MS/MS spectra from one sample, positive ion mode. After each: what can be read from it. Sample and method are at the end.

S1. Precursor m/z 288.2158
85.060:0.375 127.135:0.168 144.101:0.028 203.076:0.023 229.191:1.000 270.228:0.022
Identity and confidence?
Ion formula probably C15H30NO4+. This scan alone may not settle the call. Much of the strong signal is not assigned to this ion. Elutes at 627 s.

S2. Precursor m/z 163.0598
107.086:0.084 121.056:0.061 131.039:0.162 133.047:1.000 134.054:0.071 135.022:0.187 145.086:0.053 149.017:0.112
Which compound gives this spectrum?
Ion formula probably C6H11O5+. This scan alone may not settle the call. Elutes at 630 s.

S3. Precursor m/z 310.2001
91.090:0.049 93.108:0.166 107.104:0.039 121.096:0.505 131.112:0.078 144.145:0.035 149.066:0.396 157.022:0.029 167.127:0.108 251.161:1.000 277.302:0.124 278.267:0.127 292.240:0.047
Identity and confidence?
Ion formula probably C15H29NNaO4+. Another ion of the same compound would help confirm this. Elutes at 627 s.

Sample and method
Organism or sample type: Homo sapiens
Mass spectrometer: LTQ Orbitrap Velos (Thermo Scientific)
Sample metadata: material: maternal plasma
Data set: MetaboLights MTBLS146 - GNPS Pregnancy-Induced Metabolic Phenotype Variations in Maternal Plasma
Keywords: Homo sapiens
